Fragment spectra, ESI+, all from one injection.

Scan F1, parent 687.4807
m/z 109.1036: 59, 173.1176: 48 "C9H17O3+", 195.0983: 173, 208.2069: 25, 235.1269: 26, 405.2244: 249 "C21H34NaO6+", 406.2277: 49, 493.3840: 70, 515.3695: 313 "C30H52NaO5+", 516.3708: 118, 548.5521: 24, 645.3689: 25, 685.4255: 34, 687.4800: 999 "C39H68NaO8+ (precursor)"
Interpretation: Ion formula probably C39H68NaO8+. tR 538 s.

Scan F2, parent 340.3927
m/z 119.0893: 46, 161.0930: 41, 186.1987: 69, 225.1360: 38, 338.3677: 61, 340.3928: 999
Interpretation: Ion formula probably C23H50N+. Possibly formed in the source. tR 595 s.

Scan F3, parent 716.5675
m/z 157.0993: 87, 168.1754: 79 "C11H22N+", 180.1769: 452, 184.0757: 205 "C12H10NO+", 196.2093: 190, 207.1049: 77, 208.2054: 999 "C14H26N+", 209.2086: 167, 226.2194: 174, 518.4891: 135, 519.4924: 99 "C38H63+", 575.4990: 161, 576.5037: 94, 599.5015: 127 "C39H67O4+"
Interpretation: Ion formula probably C40H78NO9+. tR 535 s.

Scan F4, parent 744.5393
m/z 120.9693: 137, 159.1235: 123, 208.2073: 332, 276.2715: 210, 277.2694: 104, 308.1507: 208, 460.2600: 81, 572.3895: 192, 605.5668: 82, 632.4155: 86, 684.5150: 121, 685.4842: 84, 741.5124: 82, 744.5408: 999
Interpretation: Small ions: 159.1235 C6H15N4O+. tR 565 s.

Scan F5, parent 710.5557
m/z 121.1026: 87, 192.1750: 999 "C13H22N+", 193.1763: 252, 206.1908: 352 "C14H24N+", 207.1899: 116, 220.2107: 281, 234.2179: 184, 300.1922: 84, 340.2582: 77, 356.3480: 123, 383.2396: 70 "C28H31O+", 530.4958: 270 "C35H64NO2+", 551.3358: 73, 607.3853: 74
Interpretation: Likely the lipid HexCer 35:3;O2 (C41H75NO8, [M+H]+). tR 539 s.

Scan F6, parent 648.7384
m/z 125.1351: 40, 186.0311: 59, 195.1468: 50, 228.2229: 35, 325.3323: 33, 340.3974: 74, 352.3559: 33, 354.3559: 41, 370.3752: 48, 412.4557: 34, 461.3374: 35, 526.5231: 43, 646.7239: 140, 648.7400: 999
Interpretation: Ion formula probably C45H94N+. tR 644 s.

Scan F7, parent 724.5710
m/z 206.1902: 999 "C14H24N+", 207.1933: 154, 234.2215: 415 "C16H28N+", 235.2246: 82, 493.2483: 30, 544.5076: 241, 545.5126: 92, 546.5218: 45, 549.3118: 66, 605.3769: 92, 606.3804: 40, 661.4393: 80, 662.4395: 34, 679.4464: 33
Interpretation: Tentatively the lipid HexCer 36:3;O2 (C42H77NO8, [M+H]+). tR 551 s.

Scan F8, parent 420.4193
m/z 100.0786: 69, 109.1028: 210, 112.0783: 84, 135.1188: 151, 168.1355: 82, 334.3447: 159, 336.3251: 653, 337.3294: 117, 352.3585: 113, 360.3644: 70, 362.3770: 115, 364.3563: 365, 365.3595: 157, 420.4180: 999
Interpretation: Mass differences fit C5H8 to 352.3585. tR 554 s.

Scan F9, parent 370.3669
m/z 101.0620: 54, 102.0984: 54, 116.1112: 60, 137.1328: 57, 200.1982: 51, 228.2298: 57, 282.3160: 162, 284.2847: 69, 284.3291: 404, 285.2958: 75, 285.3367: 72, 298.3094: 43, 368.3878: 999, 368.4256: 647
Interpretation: Ion formula probably C23H48NO2+. Some main peaks are unassigned, so the spectrum may be mixed. tR 567 s.

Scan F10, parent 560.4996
m/z 124.0438: 20, 126.1249: 14, 203.1434: 14 "C14H19O+", 206.1888: 155 "C12H25NNa+", 219.1749: 55 "C15H23O+", 224.2045: 14, 242.9018: 14, 284.3320: 47 "C19H42N+", 312.3625: 18 "C21H46N+", 330.8438: 14, 337.1083: 16, 338.3745: 22, 340.3904: 18, 560.5006: 999 "C34H67NNaO3+ (precursor)"
Interpretation: Tentatively the lipid Cer 34:1;O2 (C34H67NO3, [M+Na]+). This ion alone may not settle the call. tR 591 s.

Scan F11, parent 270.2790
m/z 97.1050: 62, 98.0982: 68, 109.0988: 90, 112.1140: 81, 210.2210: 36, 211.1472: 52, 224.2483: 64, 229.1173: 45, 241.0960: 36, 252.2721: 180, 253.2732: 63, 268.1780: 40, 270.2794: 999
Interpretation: The ion is C17H36NO+. tR 496 s.

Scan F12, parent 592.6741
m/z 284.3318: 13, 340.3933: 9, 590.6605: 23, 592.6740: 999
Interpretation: The ion is C41H86N+. tR 527 s.

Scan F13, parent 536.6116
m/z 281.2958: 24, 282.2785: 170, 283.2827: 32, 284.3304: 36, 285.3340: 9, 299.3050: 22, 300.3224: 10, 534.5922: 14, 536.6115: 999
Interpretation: Ion formula probably C37H78N+. tR 624 s.

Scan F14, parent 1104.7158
m/z 158.9645: 33, 204.0808: 29, 226.9508: 147, 239.1214: 27, 242.9324: 26, 282.2743: 26, 300.2914: 88 "C18H38NO2+", 424.3936: 36, 664.6307: 44, 665.6129: 51, 682.6323: 999 "C42H84NO5+", 683.6414: 319, 684.6335: 106, 728.4966: 28
Interpretation: [M+H]+ of C54H106NO19P; a weak lead is MIPC-D (C24), CCCCCCCCCCCCCCCCCCCCCC(O)C(O)C(=O)NC(COP(=O)(O)OC1C(O)C(O)C(O)C(O)C1OC1OC(CO)C(O)C(O)C1O)C(O)C(O)CCCCCCCCCCCCCC or something close to it. tR 741 s.
Ranked candidates for C54H106NO19P [M+H]+: 0.10 MIPC-D (C24), CCCCCCCCCCCCCCCCCCCCCC(O)C(O)C(=O)NC(COP(=O)(O)OC1C(O)C(O)C(O)C(O)C1OC1OC(CO)C(O)C(O)C1O)C(O)C(O)CCCCCCCCCCCCCC; 0.90 none of these

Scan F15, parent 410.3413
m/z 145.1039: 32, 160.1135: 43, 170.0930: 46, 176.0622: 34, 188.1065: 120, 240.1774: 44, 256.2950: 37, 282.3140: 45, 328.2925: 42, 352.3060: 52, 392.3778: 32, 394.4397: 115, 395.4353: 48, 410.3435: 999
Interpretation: No annotation. tR 545 s.

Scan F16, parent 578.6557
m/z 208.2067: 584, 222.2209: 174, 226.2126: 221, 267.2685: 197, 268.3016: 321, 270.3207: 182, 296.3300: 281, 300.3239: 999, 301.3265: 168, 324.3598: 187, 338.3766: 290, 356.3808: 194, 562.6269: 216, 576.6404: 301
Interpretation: Unknown. tR 660 s.

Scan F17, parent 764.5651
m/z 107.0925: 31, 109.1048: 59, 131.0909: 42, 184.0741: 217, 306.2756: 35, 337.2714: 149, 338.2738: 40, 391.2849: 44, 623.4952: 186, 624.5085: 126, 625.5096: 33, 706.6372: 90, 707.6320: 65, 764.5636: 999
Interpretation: No confident match or formula. tR 553 s.

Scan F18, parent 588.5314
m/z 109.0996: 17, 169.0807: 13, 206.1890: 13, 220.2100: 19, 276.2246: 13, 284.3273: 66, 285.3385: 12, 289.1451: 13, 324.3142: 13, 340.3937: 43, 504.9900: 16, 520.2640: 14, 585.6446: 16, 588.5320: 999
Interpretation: The ion is C36H71NNaO3+. This ion alone may not settle the call. tR 634 s.

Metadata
Sample origin: Trachymyrmex septentrionalis
Acquired on: maXis
Material: ants
Method: C18 reverse phase, ESI positive, maXis Q-TOF
Extract: dichloromethane-methanol 2:1
Study: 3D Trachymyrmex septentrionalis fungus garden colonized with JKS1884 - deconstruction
